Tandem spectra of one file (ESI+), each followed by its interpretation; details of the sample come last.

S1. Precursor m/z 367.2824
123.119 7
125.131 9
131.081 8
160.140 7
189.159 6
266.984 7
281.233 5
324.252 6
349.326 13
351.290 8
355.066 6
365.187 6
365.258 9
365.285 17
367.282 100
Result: Best ion formula, uncertain: C20H40NaO4+. A better scan would help confirm this. RT = 458 s

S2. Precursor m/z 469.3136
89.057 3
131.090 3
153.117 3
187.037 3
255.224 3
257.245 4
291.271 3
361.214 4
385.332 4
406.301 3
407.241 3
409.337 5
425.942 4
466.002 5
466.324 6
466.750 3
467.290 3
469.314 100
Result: Best ion formula, uncertain: C26H45O7+. A better scan would help confirm this. RT = 459 s

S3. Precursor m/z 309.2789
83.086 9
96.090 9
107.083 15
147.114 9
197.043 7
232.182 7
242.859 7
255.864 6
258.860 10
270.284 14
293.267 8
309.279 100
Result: Best ion formula, uncertain: C20H37O2+. RT = 461 s

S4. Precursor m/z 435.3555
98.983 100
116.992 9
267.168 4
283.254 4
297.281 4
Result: Best ion formula, uncertain: C24H48N2NaO3+. A better scan would help confirm this. (p = 0.70). RT = 463 s.
Possible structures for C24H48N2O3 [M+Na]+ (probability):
  2-amino-6-(octadecanoylamino)hexanoic acid, CCCCCCCCCCCCCCCCCC(=O)NCCCCC(N)C(=O)O: 33%
  something else: 67%

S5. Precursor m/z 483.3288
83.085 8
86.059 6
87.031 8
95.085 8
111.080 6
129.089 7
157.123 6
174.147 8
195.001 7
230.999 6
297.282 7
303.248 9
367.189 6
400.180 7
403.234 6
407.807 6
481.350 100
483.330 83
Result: Fragments with one fitting formula: 157.123 C9H17O2+, 95.085 C7H11+, 86.059 C4H8NO+, 83.085 C6H11+. RT = 465 s

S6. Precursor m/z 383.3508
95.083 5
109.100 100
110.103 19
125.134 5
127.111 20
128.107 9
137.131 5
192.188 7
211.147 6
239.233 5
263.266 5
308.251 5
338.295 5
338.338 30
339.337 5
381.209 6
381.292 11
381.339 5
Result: Composition C24H47O3+; not identified further. A better scan would help confirm this. RT = 466 s

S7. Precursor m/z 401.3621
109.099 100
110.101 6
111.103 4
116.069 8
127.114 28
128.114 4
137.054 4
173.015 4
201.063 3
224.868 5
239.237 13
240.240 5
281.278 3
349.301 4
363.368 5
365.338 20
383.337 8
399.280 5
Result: Composition C24H49O4+; not identified further. Another ion of the same compound would help confirm this. Some main peaks are unassigned, so the spectrum may be mixed. RT = 467 s

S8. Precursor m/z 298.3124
81.033 8
84.078 6
147.115 6
211.167 7
213.092 10
251.201 5
255.885 6
256.141 6
256.263 100 C16H34NO+ (C3H6 lost)
257.262 18
258.271 6
279.285 5
282.284 8
288.907 7
296.292 6
298.312 32 C19H40NO+ (precursor)
Result: Likely formula C19H39NO ([M+H]+, ion C19H40NO+). Class: Fatty Acyls. A better scan would help confirm this. (p = 0.90). RT = 469 s.
Possible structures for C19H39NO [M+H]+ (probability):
  Palmitoylisopropylamide, CCCCCCCCCCCCCCCC(=O)NC(C)C: 30%
  Hexadecanoic acid propylamide, CCCCCCCCCCCCCCCC(=O)NCCC: 3%
  something else: 67%

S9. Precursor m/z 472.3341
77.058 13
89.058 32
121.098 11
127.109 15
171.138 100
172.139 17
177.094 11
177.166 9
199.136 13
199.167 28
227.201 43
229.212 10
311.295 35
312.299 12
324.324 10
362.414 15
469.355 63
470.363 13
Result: No annotation. RT = 469 s

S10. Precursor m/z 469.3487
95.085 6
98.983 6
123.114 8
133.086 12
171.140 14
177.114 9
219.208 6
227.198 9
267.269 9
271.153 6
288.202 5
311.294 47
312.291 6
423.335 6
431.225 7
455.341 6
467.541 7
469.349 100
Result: Fragments with one fitting formula: 133.086 C6H13O3+, 95.085 C7H11+. Often a marker: 133.086 (polyethylene glycol unit); isomers are possible. RT = 471 s

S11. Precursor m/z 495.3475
87.045 5
89.058 14
133.084 21
155.101 4
177.113 12
311.294 100 C20H39O2+
312.298 26
Result: Best ion formula, uncertain: C32H47O4+. A better scan would help confirm this. (p = 0.78). RT = 472 s

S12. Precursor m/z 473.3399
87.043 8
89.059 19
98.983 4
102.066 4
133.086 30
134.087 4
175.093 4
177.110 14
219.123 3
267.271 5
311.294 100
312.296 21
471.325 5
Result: Fragments with one fitting formula: 89.059 C4H9O2+, 87.043 C4H7O2+. Often a marker: 89.059 (polyethylene glycol unit); isomers are possible. RT = 472 s

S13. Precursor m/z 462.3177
85.099 6
89.056 16
95.085 11 C7H11+
98.983 12
109.098 4
111.117 3
133.084 24
166.088 5
167.057 4
177.110 13
210.114 4
223.056 4
239.154 5
268.262 5 C17H34NO+
311.293 100 C20H39O2+
312.296 15
459.230 4
459.304 4
Result: Best ion formula, uncertain: C27H44NO5+. A better scan would help confirm this. (p = 0.80). RT = 473 s.
Possible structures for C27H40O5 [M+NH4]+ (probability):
  CC1CCC2(OC1)OC1CC3C4CCC5CC(O)CCC5(C)C4C(=O)C(=O)C3(C)C1C2C: 10%
  CC1COC2(OC3CC4C5CCC6CC(O)CCC6(C)C5CC(=O)C4(C)C3C2C)C(=O)C1: 7%
  Nummularogenin, CC1CCC2(OC1)OC1CC3C4CCC5CC(O)C(=O)CC5(C)C4CC(=O)C3(C)C1C2C: 3%
  something else: 80%

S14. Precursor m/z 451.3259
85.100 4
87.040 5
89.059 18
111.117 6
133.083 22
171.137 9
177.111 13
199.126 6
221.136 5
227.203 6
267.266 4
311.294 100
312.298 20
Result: Fragments with one fitting formula: 111.117 C8H15+, 89.059 C4H9O2+. Often a marker: 89.059 (polyethylene glycol unit); isomers are possible. RT = 474 s

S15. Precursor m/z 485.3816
89.060 5
111.120 3
115.107 3
117.088 5
133.087 3
139.109 3
168.825 3
175.157 4
235.243 2 C17H31+
267.265 4
303.674 3
311.295 46 C20H39O2+
312.292 3
431.778 3
432.243 3
482.266 3
483.327 5
485.379 100 C28H53O6+ (precursor)
Result: Best ion formula, uncertain: C28H53O6+. A better scan would help confirm this. (p = 0.78). RT = 474 s.
Possible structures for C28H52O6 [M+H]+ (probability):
  C=C(C)C(=O)OCCOCCOCCOC(=O)CCCCCCCCCCCCCCCCC: 20%
  something else: 80%

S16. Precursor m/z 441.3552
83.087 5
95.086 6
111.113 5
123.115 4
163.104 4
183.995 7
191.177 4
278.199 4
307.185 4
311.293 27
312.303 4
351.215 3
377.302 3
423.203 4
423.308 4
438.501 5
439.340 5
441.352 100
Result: Fragments with one fitting formula: 95.086 C7H11+. Formula candidates: C26H49O5+ 0.11. RT = 475 s

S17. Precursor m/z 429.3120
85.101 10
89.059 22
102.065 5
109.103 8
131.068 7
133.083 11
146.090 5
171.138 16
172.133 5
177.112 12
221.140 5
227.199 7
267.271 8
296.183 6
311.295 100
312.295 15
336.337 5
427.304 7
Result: Fragments with one fitting formula: 171.138 C10H19O2+, 102.065 C3H8N3O+, 89.059 C4H9O2+, 85.101 C6H13+. Often a marker: 89.059 (polyethylene glycol unit); isomers are possible. RT = 475 s

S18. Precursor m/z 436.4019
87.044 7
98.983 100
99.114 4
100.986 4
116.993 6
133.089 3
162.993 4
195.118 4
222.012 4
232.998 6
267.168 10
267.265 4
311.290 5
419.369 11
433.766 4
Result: Best ion formula, uncertain: C24H54NO5+. A better scan would help confirm this. Some main peaks are unassigned, so the spectrum may be mixed. RT = 476 s

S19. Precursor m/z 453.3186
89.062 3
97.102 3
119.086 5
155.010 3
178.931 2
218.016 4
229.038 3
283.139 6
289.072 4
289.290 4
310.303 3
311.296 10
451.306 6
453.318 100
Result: Best ion formula, uncertain: C24H46NaO6+. A better scan would help confirm this. RT = 478 s

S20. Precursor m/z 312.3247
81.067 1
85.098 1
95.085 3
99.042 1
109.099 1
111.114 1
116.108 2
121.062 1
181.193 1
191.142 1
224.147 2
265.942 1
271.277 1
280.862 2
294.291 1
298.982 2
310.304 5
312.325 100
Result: Best ion formula, uncertain: C20H42NO+. A better scan would help confirm this. RT = 481 s

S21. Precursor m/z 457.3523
83.082 6
85.101 11 C6H13+
95.086 11 C7H11+
99.084 6
157.097 6
171.135 7
283.179 6
309.273 7
311.294 79 C20H39O2+
313.271 6 C19H37O3+
325.270 6
337.302 6
415.116 6
415.215 6
457.351 100 C26H49O6+ (precursor)
Result: Best ion formula, uncertain: C26H49O6+. (p = 0.55). RT = 482 s

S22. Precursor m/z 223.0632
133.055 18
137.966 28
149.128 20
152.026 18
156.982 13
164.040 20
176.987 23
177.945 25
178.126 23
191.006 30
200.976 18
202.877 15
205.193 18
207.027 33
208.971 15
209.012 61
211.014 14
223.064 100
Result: Best ion formula, uncertain: C9H19S3+. A better scan would help confirm this. Some main peaks are unassigned, so the spectrum may be mixed. RT = 486 s

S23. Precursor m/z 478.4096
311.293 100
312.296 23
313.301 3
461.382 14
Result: Composition C26H56NO6+; not identified further. Some main peaks are unassigned, so the spectrum may be mixed. RT = 487 s

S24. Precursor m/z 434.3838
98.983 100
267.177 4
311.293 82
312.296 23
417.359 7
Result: Composition C24H52NO5+; not identified further. Some main peaks are unassigned, so the spectrum may be mixed. RT = 489 s

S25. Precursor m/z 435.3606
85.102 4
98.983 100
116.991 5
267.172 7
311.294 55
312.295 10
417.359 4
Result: Composition C24H52O4P+; not identified further. A better scan would help confirm this. RT = 490 s

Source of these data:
Source: Homo sapiens
Acquired on: maXis
Study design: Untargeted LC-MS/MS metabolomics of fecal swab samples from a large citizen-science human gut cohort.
Run details: clinical group: healthy; material: feces; extract: 90% ethanol, resuspended in 50% methanol
Dataset: AmericanGut3K dataset
